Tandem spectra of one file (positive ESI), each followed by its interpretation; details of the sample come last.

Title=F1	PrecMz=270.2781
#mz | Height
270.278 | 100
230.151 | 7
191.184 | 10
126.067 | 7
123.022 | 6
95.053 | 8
Tentative composition C17H36NO+. A better scan would help confirm this. Elutes at 564 s.

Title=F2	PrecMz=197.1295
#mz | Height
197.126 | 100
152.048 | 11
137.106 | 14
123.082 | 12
Tentative composition C10H17N2O2+. A better scan would help confirm this. Elutes at 567 s.

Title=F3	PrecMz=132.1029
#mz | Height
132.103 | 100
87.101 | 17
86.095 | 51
[M+H]+ of C6H13NO2; a weak lead is Leucine, CC(C)CC(N)C(=O)O or something close to it. A better scan would help confirm this. Elutes at 579 s.
Annotated peaks: 132.103 precursor; 86.095 C5H12N+ loss of CH2O2
Structure candidates for C6H13NO2 [M+H]+, most likely first: 0.62 Leucine, CC(C)CC(N)C(=O)O; 0.04 Isoleucine, CCC(C)C(N)C(=O)O; 0.34 none of these

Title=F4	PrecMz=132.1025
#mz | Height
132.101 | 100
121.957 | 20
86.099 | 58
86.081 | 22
Ion formula C6H14NO2+; adduct and structure open. Elutes at 580 s.

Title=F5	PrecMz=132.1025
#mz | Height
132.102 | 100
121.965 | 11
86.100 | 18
Ion formula C6H14NO2+; adduct and structure open. A better scan would help confirm this. Elutes at 581 s.

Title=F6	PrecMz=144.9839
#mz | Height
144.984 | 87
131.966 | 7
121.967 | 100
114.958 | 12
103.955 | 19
Tentative composition C5H2N2NaS+. Some main peaks are unassigned, so the spectrum may be mixed. Elutes at 583 s.

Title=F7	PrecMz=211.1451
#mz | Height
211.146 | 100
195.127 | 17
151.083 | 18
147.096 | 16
Ion formula C11H19N2O2+; adduct and structure open. A better scan would help confirm this. Elutes at 583 s.

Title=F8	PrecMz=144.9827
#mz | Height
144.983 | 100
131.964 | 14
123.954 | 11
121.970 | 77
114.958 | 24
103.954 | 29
Tentative composition C5H2N2NaS+. Some main peaks are unassigned, so the spectrum may be mixed. Elutes at 585 s.

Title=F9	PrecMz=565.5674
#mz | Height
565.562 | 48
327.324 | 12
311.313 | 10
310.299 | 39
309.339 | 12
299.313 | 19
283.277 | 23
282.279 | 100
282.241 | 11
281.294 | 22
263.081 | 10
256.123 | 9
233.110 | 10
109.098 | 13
[M+H]+ of C36H72N2O2; a weak lead is N-[2-(hexadecanoylamino)ethyl]octadecanamide, CCCCCCCCCCCCCCCCCC(=O)NCCNC(=O)CCCCCCCCCCCCCCC or something close to it. A better scan would help confirm this. Elutes at 587 s.
Annotated peaks: 565.562 precursor; 327.324 C21H43O2+; 283.277 C17H35N2O+; 282.279 C18H36NO+; 282.241 C17H32NO2+; 281.294 C18H37N2+
Structure candidates for C36H72N2O2 [M+H]+, most likely first: 0.68 N-[2-(hexadecanoylamino)ethyl]octadecanamide, CCCCCCCCCCCCCCCCCC(=O)NCCNC(=O)CCCCCCCCCCCCCCC; 0.32 none of these

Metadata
Organism: Staphylococcus epidermidis
Instrument: maXis
Sample metadata: extract: methanol; material: bacterial culture supernatant extract; medium: Tryptic Soy Broth; setting: healthy human skin isolate
Project: Staphylococcus healthy skin isolates
MassIVE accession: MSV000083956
